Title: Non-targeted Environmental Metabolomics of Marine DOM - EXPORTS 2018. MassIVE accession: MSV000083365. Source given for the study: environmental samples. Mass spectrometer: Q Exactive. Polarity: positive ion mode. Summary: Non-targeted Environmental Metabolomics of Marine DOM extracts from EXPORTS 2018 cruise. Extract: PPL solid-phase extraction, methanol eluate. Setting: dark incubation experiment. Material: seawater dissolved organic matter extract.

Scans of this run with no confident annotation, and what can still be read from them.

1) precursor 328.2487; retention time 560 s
311.221:9 C18H31O4+ | 293.211:23 C18H29O3+ | 293.176:6 | 287.162:10 | 279.159:6 | 275.201:29 C18H27O2+ | 257.191:7 C18H25O+ | 247.206:9 C17H27O+ | 235.170:20 C15H23O2+ | 229.195:11 C17H25+ | 219.138:8 | 217.159:5 C15H21O+ | 207.138:8 | 179.107:6 C11H15O2+ | 175.148:10 C13H19+ | 174.992:10 | 173.133:6 C13H17+ | 161.132:9 C12H17+ | 161.096:6 C11H13O+ | 147.117:7 C11H15+ | 139.076:6 C8H11O2+ | 137.096:11 C9H13O+ | 133.102:10 C10H13+ | 123.117:7 C9H15+ | 123.080:9 | 121.101:8 | 119.085:11 C9H11+ | 111.080:8 C7H11O+ | 109.101:12 C8H13+ | 107.086:11 C8H11+ | 99.044:6 C5H7O2+ | 98.984:100 | 97.065:7 C6H9O+ | 95.086:11 C7H11+ | 93.070:14 C7H9+ | 81.070:9 C6H9+
Annotation: Tentative composition C18H34NO4+.

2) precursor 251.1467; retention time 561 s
251.146:100 C15H23OS+ precursor | 233.154:16 | 233.135:8 | 205.158:5 | 205.105:50 C13H17S+ | 204.097:19 C13H16S+• | 200.156:45 C15H20+• | 193.084:38 | 191.143:7 C13H19O+ | 191.089:36 C12H15S+ | 189.073:7 C12H13S+ | 187.148:6 C14H19+ | 185.133:7 C14H17+ | 179.089:27 C11H15S+ | 177.073:35 C11H13S+ | 173.133:6 C13H17+ | 171.117:9 C13H15+ | 164.066:16 C10H12S+• | 163.112:5 C11H15O+ | 163.058:38 C10H11S+ | 159.117:5 C12H15+ | 149.096:4 C10H13O+ | 147.117:5 C11H15+ | 145.101:8 C11H13+ | 135.117:4 C10H15+ | 133.101:6 C10H13+ | 131.086:5 C10H11+ | 123.081:9 | 121.101:6 | 119.086:4 C9H11+ | 109.101:8 C8H13+ | 107.086:7 C8H11+ | 105.070:4 C8H9+ | 98.984:9 | 95.086:6 C7H11+ | 81.070:5 C6H9+
Annotation: Tentative composition C15H23OS+.

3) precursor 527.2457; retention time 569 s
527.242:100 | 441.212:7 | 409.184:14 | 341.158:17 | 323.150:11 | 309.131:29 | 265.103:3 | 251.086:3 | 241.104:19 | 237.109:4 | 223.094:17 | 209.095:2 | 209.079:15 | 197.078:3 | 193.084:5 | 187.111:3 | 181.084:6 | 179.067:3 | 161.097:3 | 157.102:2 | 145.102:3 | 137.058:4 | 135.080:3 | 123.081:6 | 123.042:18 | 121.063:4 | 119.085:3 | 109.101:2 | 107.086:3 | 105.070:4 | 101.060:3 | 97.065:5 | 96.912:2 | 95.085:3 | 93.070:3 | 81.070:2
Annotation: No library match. Tentative formulas, best first: C24H40NaO11+, score 0.26. Fragments with one fitting formula: 157.102 C12H13+, 119.085 C9H11+, 109.101 C8H13+, 107.086 C8H11+, 105.070 C8H9+, 101.060 C5H9O2+, 97.065 C6H9O+, 95.085 C7H11+, 93.070 C7H9+, 81.070 C6H9+.

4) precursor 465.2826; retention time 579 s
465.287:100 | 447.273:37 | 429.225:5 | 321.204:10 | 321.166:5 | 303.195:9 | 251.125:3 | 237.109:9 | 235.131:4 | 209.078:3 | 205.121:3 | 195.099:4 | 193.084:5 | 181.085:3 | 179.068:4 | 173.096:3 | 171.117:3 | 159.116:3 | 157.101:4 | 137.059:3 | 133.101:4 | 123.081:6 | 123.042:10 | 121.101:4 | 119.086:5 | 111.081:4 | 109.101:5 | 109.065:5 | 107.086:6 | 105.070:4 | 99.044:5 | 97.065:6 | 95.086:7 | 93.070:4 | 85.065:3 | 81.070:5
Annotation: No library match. Tentative formulas, best first: C24H42NaO7+, score 0.58. The first would be C24H42O7 as [M+Na]+. If C24H42NaO7+: fragments: 447.273 C24H40NaO6+, 321.204 C17H30NaO4+, 251.125 C12H20NaO4+, 237.109 C11H18NaO4+, 235.131 C12H20NaO3+, 209.078 C9H14NaO4+, 205.121 C11H18NaO2+, 195.099 C9H16NaO3+, 193.084 C9H14NaO3+, 179.068 C8H12NaO3+, 173.096 C12H13O+, 171.117 C13H15+, 159.116 C12H15+, 157.101 C12H13+, 137.059 C8H9O2+, 133.101 C10H13+, 123.042 C5H8NaO2+, 119.086 C9H11+, 111.081 C7H11O+, 109.101 C8H13+, 109.065 C7H9O+, 107.086 C8H11+, 105.070 C8H9+, 99.044 C5H7O2+, 97.065 C6H9O+, 95.086 C7H11+, 93.070 C7H9+, 85.065 C5H9O+, 81.070 C6H9+. Mass differences fit H2O to 447.273.

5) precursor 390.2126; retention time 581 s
373.200:11 | 355.189:7 | 187.096:7 C9H15O4+ | 183.102:6 C10H15O3+ | 173.096:5 C12H13O+ | 169.086:44 C9H13O3+ | 159.116:6 C12H15+ | 155.071:12 C8H11O3+ | 153.091:5 C9H13O2+ | 149.096:6 C10H13O+ | 141.091:5 C8H13O2+ | 139.075:6 C8H11O2+ | 135.081:5 C9H11O+ | 127.076:5 C7H11O2+ | 125.096:5 C8H13O+ | 123.081:15 | 121.101:9 | 119.086:8 C9H11+ | 115.075:7 C6H11O2+ | 113.060:15 C6H9O2+ | 111.081:7 C7H11O+ | 111.044:5 C6H7O2+ | 109.101:9 C8H13+ | 109.065:11 C7H9O+ | 107.086:10 C8H11+ | 101.060:27 C5H9O2+ | 99.081:8 C6H11O+ | 99.044:15 C5H7O2+ | 97.065:23 C6H9O+ | 95.086:16 C7H11+ | 93.070:8 C7H9+ | 87.044:6 C4H7O2+ | 85.065:6 C5H9O+ | 85.029:5 C4H5O2+ | 83.049:100 C5H7O+ | 81.070:11 C6H9+
Annotation: Tentative composition C18H32NO8+.

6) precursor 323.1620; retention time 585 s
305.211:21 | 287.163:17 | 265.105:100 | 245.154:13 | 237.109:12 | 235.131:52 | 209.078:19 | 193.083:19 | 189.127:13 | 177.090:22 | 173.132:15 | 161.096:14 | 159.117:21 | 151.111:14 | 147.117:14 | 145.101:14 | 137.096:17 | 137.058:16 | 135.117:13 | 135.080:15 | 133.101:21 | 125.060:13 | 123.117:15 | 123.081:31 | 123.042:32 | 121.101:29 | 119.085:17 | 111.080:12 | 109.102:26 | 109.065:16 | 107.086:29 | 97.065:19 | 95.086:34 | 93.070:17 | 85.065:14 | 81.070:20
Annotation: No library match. Formula: undetermined. Fragments with one fitting formula: 173.132 C13H17+, 159.117 C12H15+, 147.117 C11H15+, 145.101 C11H13+, 137.096 C9H13O+, 135.117 C10H15+, 133.101 C10H13+, 125.060 C7H9O2+, 123.117 C9H15+, 119.085 C9H11+, 111.080 C7H11O+, 109.102 C8H13+, 109.065 C7H9O+, 107.086 C8H11+, 97.065 C6H9O+, 95.086 C7H11+, 93.070 C7H9+, 85.065 C5H9O+, 81.070 C6H9+.

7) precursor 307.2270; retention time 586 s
307.226:100 C19H31O3+ precursor | 289.216:20 C19H29O2+ | 289.180:56 | 271.170:21 | 261.185:18 C17H25O2+ | 249.183:27 | 249.110:25 | 247.171:14 | 243.174:11 C17H23O+ | 229.158:17 C16H21O+ | 219.138:19 C14H19O2+ | 207.138:14 C13H19O2+ | 195.138:34 C12H19O2+ | 177.128:15 C12H17O+ | 171.117:12 | 165.128:13 C11H17O+ | 161.133:14 C12H17+ | 159.117:19 C12H15+ | 145.102:14 C11H13+ | 139.112:18 C9H15O+ | 135.117:19 C10H15+ | 135.081:14 C9H11O+ | 133.101:18 C10H13+ | 123.117:20 C9H15+ | 123.081:19 | 121.101:23 | 119.086:21 C9H11+ | 113.096:12 C7H13O+ | 111.081:21 C7H11O+ | 109.101:26 C8H13+ | 109.065:19 C7H9O+ | 107.086:21 C8H11+ | 105.070:13 C8H9+ | 95.086:30 C7H11+ | 93.070:14 C7H9+ | 81.070:18 C6H9+
Annotation: The ion is C19H31O3+.
Structure candidates for C19H30O3 [M+H]+, most likely first: Oxandrolone, CC12COC(=O)CC1CCC1C2CCC2(C)C1CCC2(C)O, p=0.12; CC1(C(=O)O)CCCC2(C)C3CCC4(O)CCC3(CCC12)C4, p=0.04; CC1(O)CCCC2(C)C1CCC13CC(CCC12)C(C(=O)O)C3, p=0.03; something else, p=0.81

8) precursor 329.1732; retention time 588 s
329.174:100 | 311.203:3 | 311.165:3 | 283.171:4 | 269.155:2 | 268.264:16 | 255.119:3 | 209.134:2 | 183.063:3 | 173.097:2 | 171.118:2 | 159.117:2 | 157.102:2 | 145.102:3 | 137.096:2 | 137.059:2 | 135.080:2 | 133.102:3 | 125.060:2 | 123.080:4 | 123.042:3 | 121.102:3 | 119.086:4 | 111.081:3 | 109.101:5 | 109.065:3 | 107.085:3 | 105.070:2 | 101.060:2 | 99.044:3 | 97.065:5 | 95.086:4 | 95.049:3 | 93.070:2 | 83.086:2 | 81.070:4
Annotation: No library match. Formula: undetermined. Fragments with one fitting formula: 159.117 C12H15+, 157.102 C12H13+, 145.102 C11H13+, 137.096 C9H13O+, 135.080 C9H11O+, 133.102 C10H13+, 125.060 C7H9O2+, 119.086 C9H11+, 111.081 C7H11O+, 109.101 C8H13+, 109.065 C7H9O+, 107.085 C8H11+, 105.070 C8H9+, 101.060 C5H9O2+, 99.044 C5H7O2+, 97.065 C6H9O+, 95.086 C7H11+, 95.049 C6H7O+, 93.070 C7H9+, 83.086 C6H11+, 81.070 C6H9+.

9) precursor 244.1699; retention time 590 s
244.170:100 C16H22NO+ precursor | 227.201:65 | 227.128:6 | 226.217:11 | 191.179:35 | 188.106:6 | 171.080:22 C12H11O+ | 169.086:12 | 167.107:26 | 163.148:6 C12H19+ | 151.148:24 C11H19+ | 149.133:12 C11H17+ | 149.097:6 C10H13O+ | 145.101:12 C11H13+ | 143.086:38 C11H11+ | 139.112:5 C9H15O+ | 135.117:16 C10H15+ | 129.069:7 C10H9+ | 127.112:5 C8H15O+ | 123.117:20 C9H15+ | 123.080:14 | 121.101:21 | 113.060:6 | 111.081:9 C7H11O+ | 110.060:6 C6H8NO+ | 109.101:29 C8H13+ | 109.065:7 C7H9O+ | 107.086:12 C8H11+ | 99.044:7 | 97.101:8 C7H13+ | 95.086:24 C7H11+ | 91.054:58 C7H7+ | 85.101:9 C6H13+ | 85.065:7 C5H9O+ | 83.086:9 C6H11+ | 81.070:10 C6H9+
Annotation: Tentative composition C16H22NO+.

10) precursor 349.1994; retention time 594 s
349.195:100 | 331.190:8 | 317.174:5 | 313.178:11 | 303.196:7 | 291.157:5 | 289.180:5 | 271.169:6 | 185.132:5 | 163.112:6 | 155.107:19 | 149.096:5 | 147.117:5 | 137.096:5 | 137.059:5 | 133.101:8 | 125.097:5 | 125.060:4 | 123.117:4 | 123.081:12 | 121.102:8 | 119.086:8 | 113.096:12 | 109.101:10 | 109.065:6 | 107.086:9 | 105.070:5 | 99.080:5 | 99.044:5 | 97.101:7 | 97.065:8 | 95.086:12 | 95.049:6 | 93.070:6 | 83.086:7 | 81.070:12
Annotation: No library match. Tentative formulas, best first: C18H30NaO5+, score 0.14. Mass differences fit H2O to 331.190, CH4O to 317.174, 2 H2O to 313.178. Fragments with one fitting formula: 163.112 C11H15O+, 155.107 C9H15O2+, 149.096 C10H13O+, 147.117 C11H15+, 137.096 C9H13O+, 133.101 C10H13+, 125.097 C8H13O+, 125.060 C7H9O2+, 123.117 C9H15+, 119.086 C9H11+, 113.096 C7H13O+, 109.101 C8H13+, 109.065 C7H9O+, 107.086 C8H11+, 105.070 C8H9+, 99.080 C6H11O+, 99.044 C5H7O2+, 97.101 C7H13+, 97.065 C6H9O+, 95.086 C7H11+, 95.049 C6H7O+, 93.070 C7H9+, 83.086 C6H11+, 81.070 C6H9+.

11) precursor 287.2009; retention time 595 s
287.201:100 C19H27O2+ precursor | 269.216:21 | 269.189:20 C19H25O+ | 269.153:35 | 241.160:18 C17H21O+ | 231.102:88 | 229.123:14 C15H17O2+ | 227.142:36 | 213.127:21 C15H17O+ | 213.091:12 | 199.148:14 C15H19+ | 185.132:30 C14H17+ | 185.096:14 C13H13O+ | 183.117:14 C14H15+ | 173.133:15 C13H17+ | 171.117:34 C13H15+ | 159.117:24 C12H15+ | 157.101:27 C12H13+ | 147.117:15 C11H15+ | 145.101:21 C11H13+ | 143.085:19 C11H11+ | 133.101:28 C10H13+ | 131.086:14 C10H11+ | 123.117:13 C9H15+ | 123.081:20 | 121.101:18 | 119.086:19 C9H11+ | 109.101:25 C8H13+ | 109.065:20 C7H9O+ | 107.085:19 C8H11+ | 105.070:21 C8H9+ | 99.044:13 C5H7O2+ | 97.065:18 C6H9O+ | 95.085:25 C7H11+ | 93.070:14 C7H9+ | 81.070:24 C6H9+
Annotation: The ion is C19H27O2+.

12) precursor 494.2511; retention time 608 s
494.250:100 C27H37NNaO6+ precursor | 358.150:10 | 308.111:36 C13H19NNaO6+ | 264.121:14 C12H19NNaO4+ | 246.109:3 C12H17NNaO3+ | 179.105:4 C9H16NaO2+ | 173.132:3 C13H17+ | 151.075:3 C9H11O2+ | 145.101:5 C11H13+ | 137.095:3 C9H13O+ | 133.101:3 C10H13+ | 131.085:3 C10H11+ | 127.075:3 C7H11O2+ | 125.059:3 C7H9O2+ | 123.116:4 C9H15+ | 123.081:12 | 123.042:4 C5H8NaO2+ | 121.101:5 | 119.085:6 C9H11+ | 115.075:4 C6H11O2+ | 113.059:7 C6H9O2+ | 111.080:6 C7H11O+ | 109.101:5 C8H13+ | 107.085:4 C8H11+ | 105.070:4 C8H9+ | 101.059:5 C5H9O2+ | 99.044:17 C5H7O2+ | 97.065:19 C6H9O+ | 95.085:7 C7H11+ | 95.049:5 C6H7O+ | 93.070:4 C7H9+ | 85.065:4 C5H9O+ | 85.028:3 C4H5O2+ | 83.049:3 C5H7O+ | 81.070:6 C6H9+ | 79.054:5 C6H7+
Annotation: Tentative composition C27H37NNaO6+. Another ion of the same compound would help confirm this.

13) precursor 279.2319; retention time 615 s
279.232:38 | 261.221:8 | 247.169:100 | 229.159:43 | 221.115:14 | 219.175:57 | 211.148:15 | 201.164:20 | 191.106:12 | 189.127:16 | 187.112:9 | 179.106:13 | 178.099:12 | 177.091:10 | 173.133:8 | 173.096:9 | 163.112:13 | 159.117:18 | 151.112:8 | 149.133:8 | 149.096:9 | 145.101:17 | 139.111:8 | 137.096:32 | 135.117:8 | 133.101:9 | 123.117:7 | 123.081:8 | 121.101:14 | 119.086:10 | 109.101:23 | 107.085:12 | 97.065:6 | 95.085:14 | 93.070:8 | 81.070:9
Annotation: The ion is C18H31O2+.

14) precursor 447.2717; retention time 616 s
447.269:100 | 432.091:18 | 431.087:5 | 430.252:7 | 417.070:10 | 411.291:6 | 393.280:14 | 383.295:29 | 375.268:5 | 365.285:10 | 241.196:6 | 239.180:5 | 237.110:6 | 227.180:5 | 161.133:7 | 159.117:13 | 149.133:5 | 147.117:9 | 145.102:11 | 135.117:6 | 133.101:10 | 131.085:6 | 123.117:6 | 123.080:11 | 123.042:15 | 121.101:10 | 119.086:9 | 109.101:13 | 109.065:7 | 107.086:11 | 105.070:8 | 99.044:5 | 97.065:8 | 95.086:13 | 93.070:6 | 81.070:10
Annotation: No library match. Formula: undetermined. Fragments with one fitting formula: 161.133 C12H17+, 159.117 C12H15+, 149.133 C11H17+, 147.117 C11H15+, 145.102 C11H13+, 135.117 C10H15+, 133.101 C10H13+, 131.085 C10H11+, 123.117 C9H15+, 119.086 C9H11+, 109.101 C8H13+, 109.065 C7H9O+, 107.086 C8H11+, 105.070 C8H9+, 99.044 C5H7O2+, 97.065 C6H9O+, 95.086 C7H11+, 93.070 C7H9+, 81.070 C6H9+.

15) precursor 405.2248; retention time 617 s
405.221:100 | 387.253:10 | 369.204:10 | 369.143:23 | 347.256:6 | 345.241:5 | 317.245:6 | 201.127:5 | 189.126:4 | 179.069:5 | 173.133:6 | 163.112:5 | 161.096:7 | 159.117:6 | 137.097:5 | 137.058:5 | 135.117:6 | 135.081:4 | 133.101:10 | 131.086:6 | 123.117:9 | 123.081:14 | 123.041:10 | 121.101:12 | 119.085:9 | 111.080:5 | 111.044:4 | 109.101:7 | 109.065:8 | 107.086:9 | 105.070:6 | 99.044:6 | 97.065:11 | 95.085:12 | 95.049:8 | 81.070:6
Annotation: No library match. Formula: undetermined. Mass differences fit 2 H2O to 369.204. Fragments with one fitting formula: 173.133 C13H17+, 163.112 C11H15O+, 161.096 C11H13O+, 159.117 C12H15+, 137.097 C9H13O+, 135.117 C10H15+, 135.081 C9H11O+, 133.101 C10H13+, 131.086 C10H11+, 123.117 C9H15+, 119.085 C9H11+, 109.101 C8H13+, 109.065 C7H9O+, 107.086 C8H11+, 105.070 C8H9+, 99.044 C5H7O2+, 97.065 C6H9O+, 95.085 C7H11+, 95.049 C6H7O+, 81.070 C6H9+.

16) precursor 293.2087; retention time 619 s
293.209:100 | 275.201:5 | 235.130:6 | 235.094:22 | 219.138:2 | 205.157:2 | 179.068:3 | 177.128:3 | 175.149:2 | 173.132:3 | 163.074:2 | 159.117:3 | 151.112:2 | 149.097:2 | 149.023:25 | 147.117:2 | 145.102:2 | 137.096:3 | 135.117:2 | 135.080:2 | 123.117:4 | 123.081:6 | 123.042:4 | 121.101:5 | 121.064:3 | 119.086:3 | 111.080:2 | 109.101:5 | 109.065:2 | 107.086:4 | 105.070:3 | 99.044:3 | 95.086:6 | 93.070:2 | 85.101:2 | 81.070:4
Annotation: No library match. Formula: undetermined. Fragments with one fitting formula: 123.117 C9H15+, 111.080 C7H11O+, 109.101 C8H13+, 99.044 C5H7O2+, 95.086 C7H11+, 93.070 C7H9+, 85.101 C6H13+, 81.070 C6H9+.
